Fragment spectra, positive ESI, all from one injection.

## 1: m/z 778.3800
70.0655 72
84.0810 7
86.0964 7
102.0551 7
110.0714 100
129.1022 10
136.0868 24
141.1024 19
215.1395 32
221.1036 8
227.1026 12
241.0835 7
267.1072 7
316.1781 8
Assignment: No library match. No confident formula. By mass alone: 141.1024 C7H13N2O+, 136.0868 C7H10N3+, 110.0714 C5H8N3+, 86.0964 C5H12N+, 70.0655 C4H8N+. Retention time: 0.5 min.

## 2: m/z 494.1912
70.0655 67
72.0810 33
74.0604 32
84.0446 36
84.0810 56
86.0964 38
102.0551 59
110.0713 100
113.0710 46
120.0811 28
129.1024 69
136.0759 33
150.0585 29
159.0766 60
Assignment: Ion C18H32N5O9S+, likely [M+H]+ of C18H31N5O9S; structure open. This scan alone may not settle the call. Retention time: 0.5 min.
Possible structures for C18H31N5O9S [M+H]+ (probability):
CSCCC(NC(=O)CN)C(=O)NC(CCC(=O)O)C(=O)NC(CO)C(=O)NC(C)C(=O)O (in silico), p=0.14
other, p=0.86

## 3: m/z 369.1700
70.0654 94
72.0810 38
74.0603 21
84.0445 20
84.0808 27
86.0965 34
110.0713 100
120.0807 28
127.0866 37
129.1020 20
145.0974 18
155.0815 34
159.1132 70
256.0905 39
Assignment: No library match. Tentative formulas, best first: C15H25N6O3S+ 0.16. By mass alone: 159.1132 C7H15N2O2+, 127.0866 C6H11N2O+, 110.0713 C5H8N3+, 72.0810 C4H10N+, 70.0654 C4H8N+. Retention time: 0.8 min.

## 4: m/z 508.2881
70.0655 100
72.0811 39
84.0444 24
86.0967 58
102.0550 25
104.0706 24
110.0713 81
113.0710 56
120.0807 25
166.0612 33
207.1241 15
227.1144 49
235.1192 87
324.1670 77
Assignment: Ion C23H38N7O6+, likely [M+H]+ of C23H37N7O6; structure open. Class: Polypeptides. Retention time: 0.9 min.
Possible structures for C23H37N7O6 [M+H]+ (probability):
CC(C)CC(NC(=O)C(C)N)C(=O)N1CCCC1C(=O)NC(Cc1c[nH]cn1)C(=O)NC(C)C(=O)O, p=0.30
CCC(C)C(NC(=O)C(C)N)C(=O)N1CCCC1C(=O)NC(Cc1cnc[nH]1)C(=O)NC(C)C(=O)O (in silico), p=0.07
other, p=0.63

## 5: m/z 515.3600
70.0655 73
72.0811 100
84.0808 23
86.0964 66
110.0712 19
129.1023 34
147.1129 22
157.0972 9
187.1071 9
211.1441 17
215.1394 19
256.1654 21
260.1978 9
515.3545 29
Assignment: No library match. No confident formula. By mass alone: 147.1129 C6H15N2O2+, 86.0964 C5H12N+, 84.0808 C5H10N+, 72.0811 C4H10N+, 70.0655 C4H8N+. Retention time: 1.0 min.

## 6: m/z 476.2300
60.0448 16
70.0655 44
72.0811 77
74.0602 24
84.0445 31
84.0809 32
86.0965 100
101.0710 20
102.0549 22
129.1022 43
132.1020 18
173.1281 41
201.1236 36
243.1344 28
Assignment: Ion formula probably C25H34NO8+. The call may need more than this one scan. Retention time: 1.0 min.

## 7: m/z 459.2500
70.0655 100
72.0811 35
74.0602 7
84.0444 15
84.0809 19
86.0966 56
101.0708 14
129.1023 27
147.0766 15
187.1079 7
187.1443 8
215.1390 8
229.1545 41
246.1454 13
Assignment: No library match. Tentative formulas, best first: C25H35N2O6+ 0.12. By mass alone: 147.0766 C5H11N2O3+, 86.0966 C5H12N+, 84.0809 C5H10N+, 72.0811 C4H10N+, 70.0655 C4H8N+. Retention time: 1.4 min.

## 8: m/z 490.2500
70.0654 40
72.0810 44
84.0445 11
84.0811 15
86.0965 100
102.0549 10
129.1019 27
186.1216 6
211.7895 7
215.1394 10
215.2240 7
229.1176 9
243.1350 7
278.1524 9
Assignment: Ion formula probably C20H36N5O9+. Retention time: 1.7 min.

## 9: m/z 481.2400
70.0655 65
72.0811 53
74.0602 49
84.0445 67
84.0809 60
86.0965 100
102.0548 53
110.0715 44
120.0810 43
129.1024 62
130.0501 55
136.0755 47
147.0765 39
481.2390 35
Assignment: Ion formula probably C21H38KN4O6+. Another ion of the same compound would help confirm this. Retention time: 1.9 min.

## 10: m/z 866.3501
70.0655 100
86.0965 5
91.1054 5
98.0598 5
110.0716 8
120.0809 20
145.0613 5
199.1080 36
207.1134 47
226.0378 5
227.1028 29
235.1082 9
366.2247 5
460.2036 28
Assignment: Assigned ions: 207.1134 C11H15N2O2+, 70.0655 C4H8N+. Ion formula probably C36H52N9O16+. Retention time: 2.3 min.
Possible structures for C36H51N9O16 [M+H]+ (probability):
CC(NC(=O)C(CO)NC(=O)CNC(=O)C(CCC(=O)O)NC(=O)C1CCCN1C(=O)C(CC(=O)O)NC(=O)CNC(=O)C(Cc1ccccc1)NC(=O)C(N)CO)C(=O)O (in silico), p=0.16
other, p=0.84

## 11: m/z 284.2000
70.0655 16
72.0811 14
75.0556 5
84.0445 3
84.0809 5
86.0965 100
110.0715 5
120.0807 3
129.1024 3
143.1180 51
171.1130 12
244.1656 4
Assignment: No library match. No confident formula. By mass alone: 86.0965 C5H12N+, 75.0556 C2H7N2O+, 72.0811 C4H10N+, 70.0655 C4H8N+. Retention time: 2.4 min.

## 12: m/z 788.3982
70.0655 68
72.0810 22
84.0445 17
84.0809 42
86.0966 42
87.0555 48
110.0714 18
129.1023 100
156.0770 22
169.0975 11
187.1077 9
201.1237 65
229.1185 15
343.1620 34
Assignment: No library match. No confident formula. By mass alone: 87.0555 C3H7N2O+, 86.0966 C5H12N+, 84.0809 C5H10N+, 72.0810 C4H10N+, 70.0655 C4H8N+. Retention time: 2.4 min.

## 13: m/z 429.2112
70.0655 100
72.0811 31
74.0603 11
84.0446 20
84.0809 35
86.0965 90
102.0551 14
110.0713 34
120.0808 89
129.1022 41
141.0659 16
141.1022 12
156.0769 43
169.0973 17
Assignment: Ion formula probably C20H30N4NaO5+. Another ion of the same compound would help confirm this. Retention time: 2.4 min.

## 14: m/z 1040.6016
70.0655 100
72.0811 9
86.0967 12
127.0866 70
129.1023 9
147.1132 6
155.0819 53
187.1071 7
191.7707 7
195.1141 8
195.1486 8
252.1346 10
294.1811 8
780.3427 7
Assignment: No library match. No confident formula. By mass alone: 155.0819 C7H11N2O2+, 127.0866 C6H11N2O+, 86.0967 C5H12N+, 72.0811 C4H10N+, 70.0655 C4H8N+. Retention time: 2.8 min.

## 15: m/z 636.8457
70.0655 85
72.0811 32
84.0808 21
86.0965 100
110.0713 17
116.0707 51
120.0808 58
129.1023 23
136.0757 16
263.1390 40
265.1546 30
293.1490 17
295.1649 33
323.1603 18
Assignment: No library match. No confident formula. By mass alone: 120.0808 C8H10N+, 116.0707 C5H10NO2+, 86.0965 C5H12N+, 72.0811 C4H10N+, 70.0655 C4H8N+. Retention time: 2.9 min.

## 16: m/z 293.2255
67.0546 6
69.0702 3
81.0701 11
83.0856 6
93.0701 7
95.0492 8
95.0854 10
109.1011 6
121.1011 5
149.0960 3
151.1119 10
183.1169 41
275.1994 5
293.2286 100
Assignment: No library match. Tentative formulas, best first: C22H29+ 0.37. By mass alone: 109.1011 C8H13+, 95.0854 C7H11+, 93.0701 C7H9+, 81.0701 C6H9+, 67.0546 C5H7+. Retention time: 4.2 min.

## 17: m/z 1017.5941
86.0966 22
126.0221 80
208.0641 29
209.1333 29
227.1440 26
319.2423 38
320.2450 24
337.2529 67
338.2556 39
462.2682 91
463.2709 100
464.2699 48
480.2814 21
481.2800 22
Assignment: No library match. No confident formula. By mass alone: 86.0966 C5H12N+. Retention time: 4.2 min.

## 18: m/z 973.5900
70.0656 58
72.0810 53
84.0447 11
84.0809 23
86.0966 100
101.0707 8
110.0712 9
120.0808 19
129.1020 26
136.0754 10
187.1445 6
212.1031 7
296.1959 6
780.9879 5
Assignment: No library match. No confident formula. By mass alone: 120.0808 C8H10N+, 86.0966 C5H12N+, 84.0809 C5H10N+, 72.0810 C4H10N+, 70.0656 C4H8N+. Retention time: 4.3 min.

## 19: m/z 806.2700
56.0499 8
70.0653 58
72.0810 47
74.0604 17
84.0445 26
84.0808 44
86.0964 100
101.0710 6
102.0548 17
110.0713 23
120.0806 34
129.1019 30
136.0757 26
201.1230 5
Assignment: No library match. No confident formula. By mass alone: 120.0806 C8H10N+, 86.0964 C5H12N+, 84.0808 C5H10N+, 72.0810 C4H10N+, 70.0653 C4H8N+. Retention time: 4.6 min.

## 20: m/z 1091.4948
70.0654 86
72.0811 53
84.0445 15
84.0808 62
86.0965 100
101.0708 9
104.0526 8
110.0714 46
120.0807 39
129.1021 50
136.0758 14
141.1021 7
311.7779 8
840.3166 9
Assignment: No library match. No confident formula. By mass alone: 110.0714 C5H8N3+, 86.0965 C5H12N+, 84.0808 C5H10N+, 72.0811 C4H10N+, 70.0654 C4H8N+. Retention time: 4.6 min.

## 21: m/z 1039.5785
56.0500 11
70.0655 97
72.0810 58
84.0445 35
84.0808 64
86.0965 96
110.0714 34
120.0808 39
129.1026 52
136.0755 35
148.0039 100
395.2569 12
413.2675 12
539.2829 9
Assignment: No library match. No confident formula. By mass alone: 120.0808 C8H10N+, 86.0965 C5H12N+, 84.0808 C5H10N+, 72.0810 C4H10N+, 70.0655 C4H8N+. Retention time: 4.6 min.

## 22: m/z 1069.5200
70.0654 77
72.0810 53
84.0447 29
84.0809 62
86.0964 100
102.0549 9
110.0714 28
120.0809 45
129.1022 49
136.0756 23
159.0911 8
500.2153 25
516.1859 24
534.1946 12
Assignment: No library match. No confident formula. By mass alone: 120.0809 C8H10N+, 86.0964 C5H12N+, 84.0809 C5H10N+, 72.0810 C4H10N+, 70.0654 C4H8N+. Retention time: 4.6 min.

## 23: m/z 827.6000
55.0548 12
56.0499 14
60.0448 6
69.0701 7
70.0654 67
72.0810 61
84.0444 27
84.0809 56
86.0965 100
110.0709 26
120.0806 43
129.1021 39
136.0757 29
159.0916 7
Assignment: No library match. No confident formula. By mass alone: 120.0806 C8H10N+, 86.0965 C5H12N+, 84.0809 C5H10N+, 72.0810 C4H10N+, 70.0654 C4H8N+. Retention time: 4.7 min.

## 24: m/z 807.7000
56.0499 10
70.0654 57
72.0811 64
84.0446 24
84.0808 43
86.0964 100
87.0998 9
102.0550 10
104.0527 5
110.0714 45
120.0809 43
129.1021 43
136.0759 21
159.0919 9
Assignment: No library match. No confident formula. By mass alone: 120.0809 C8H10N+, 110.0714 C5H8N3+, 86.0964 C5H12N+, 72.0811 C4H10N+, 70.0654 C4H8N+. Retention time: 4.8 min.

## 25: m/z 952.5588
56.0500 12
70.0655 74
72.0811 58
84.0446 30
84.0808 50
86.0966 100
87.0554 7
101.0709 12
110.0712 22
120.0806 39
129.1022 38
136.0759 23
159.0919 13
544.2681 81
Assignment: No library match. No confident formula. By mass alone: 120.0806 C8H10N+, 86.0966 C5H12N+, 84.0808 C5H10N+, 72.0811 C4H10N+, 70.0655 C4H8N+. Retention time: 4.9 min.

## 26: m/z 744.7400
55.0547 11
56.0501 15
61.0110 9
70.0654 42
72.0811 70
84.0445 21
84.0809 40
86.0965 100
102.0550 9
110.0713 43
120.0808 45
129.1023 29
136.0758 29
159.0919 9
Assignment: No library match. Tentative formulas, best first: C53H94N+ 0.30. By mass alone: 120.0808 C8H10N+, 110.0713 C5H8N3+, 86.0965 C5H12N+, 72.0811 C4H10N+, 70.0654 C4H8N+. Retention time: 4.9 min.

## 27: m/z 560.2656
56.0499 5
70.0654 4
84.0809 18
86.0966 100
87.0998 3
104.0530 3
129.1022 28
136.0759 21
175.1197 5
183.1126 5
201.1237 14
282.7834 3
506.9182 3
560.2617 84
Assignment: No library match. Tentative formulas, best first: C21H42N3O14+ 0.09. By mass alone: 136.0759 C8H10NO+, 86.0966 C5H12N+, 84.0809 C5H10N+. Retention time: 4.9 min.

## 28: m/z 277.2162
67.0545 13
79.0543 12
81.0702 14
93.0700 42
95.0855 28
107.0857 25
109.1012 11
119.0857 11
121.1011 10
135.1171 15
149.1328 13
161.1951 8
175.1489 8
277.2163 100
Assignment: A weak lead: FA 18:3;O, C18H30O3, [M+H-H2O]+. Retention time: 5.5 min.

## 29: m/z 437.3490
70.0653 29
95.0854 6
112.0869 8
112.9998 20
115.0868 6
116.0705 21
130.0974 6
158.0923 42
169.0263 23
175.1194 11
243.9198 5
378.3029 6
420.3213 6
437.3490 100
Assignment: Likely the lipid FA 18:2 amide of arginine (C24H44N4O3, [M+H]+). Retention time: 6.0 min.

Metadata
Source: Mus musculus
Acquired on: Q Exactive
Run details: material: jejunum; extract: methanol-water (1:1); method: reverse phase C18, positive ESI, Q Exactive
Title: ABX 3D Mouse Plates 1-16
Tags: 3DMouse
